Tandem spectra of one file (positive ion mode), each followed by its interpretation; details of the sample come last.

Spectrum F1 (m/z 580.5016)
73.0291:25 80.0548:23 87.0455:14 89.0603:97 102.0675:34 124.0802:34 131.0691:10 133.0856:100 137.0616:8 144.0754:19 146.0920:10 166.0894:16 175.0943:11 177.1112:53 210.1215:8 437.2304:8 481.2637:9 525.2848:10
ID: Small ions: 146.0920 C5H12N3O2+, 89.0603 C4H9O2+, 73.0291 C3H5O2+. Possible markers: 89.0603 (polyethylene glycol unit). It comes off at 5.3 min.

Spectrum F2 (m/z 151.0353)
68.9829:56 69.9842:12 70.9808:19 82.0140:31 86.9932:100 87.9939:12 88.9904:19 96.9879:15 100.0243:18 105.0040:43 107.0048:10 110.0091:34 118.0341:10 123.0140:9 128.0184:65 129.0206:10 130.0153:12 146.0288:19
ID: Reads as magnesium adduct ion (MgC5H7N2O2+). (p = 0.53). It comes off at 0.2 min.

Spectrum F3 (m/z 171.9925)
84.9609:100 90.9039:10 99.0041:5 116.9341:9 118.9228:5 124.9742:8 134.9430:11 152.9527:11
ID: Likely inorganic or metal-containing ion. (p = 0.65). It comes off at 2.5 min.

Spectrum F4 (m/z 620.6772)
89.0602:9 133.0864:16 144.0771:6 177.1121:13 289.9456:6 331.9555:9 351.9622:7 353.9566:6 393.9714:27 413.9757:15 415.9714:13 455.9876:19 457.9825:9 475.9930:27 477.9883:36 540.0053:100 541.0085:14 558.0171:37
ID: Small ions: 133.0864 C6H13O3+, 89.0602 C4H9O2+. Possible markers: 133.0864 (polyethylene glycol unit). It comes off at 5.4 min.

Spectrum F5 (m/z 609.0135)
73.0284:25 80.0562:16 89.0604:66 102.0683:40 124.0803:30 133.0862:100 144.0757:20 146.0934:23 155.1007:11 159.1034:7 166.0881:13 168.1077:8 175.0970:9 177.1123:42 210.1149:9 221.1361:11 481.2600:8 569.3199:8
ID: Small ions: 133.0862 C6H13O3+, 89.0604 C4H9O2+, 73.0284 C3H5O2+. Possible markers: 133.0862 (polyethylene glycol unit), 89.0604 (polyethylene glycol unit). It comes off at 5.4 min.

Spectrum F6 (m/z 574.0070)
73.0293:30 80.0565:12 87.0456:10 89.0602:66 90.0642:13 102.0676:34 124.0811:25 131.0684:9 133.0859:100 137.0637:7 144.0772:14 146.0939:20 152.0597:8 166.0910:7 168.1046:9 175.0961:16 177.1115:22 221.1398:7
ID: Small ions: 133.0859 C6H13O3+, 89.0602 C4H9O2+. Possible markers: 133.0859 (polyethylene glycol unit), 89.0602 (polyethylene glycol unit). It comes off at 5.3 min.

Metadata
Acquired on: maXis
Run details: run type: standard; material: standard mix; method: C18 positive ESI maXis
Data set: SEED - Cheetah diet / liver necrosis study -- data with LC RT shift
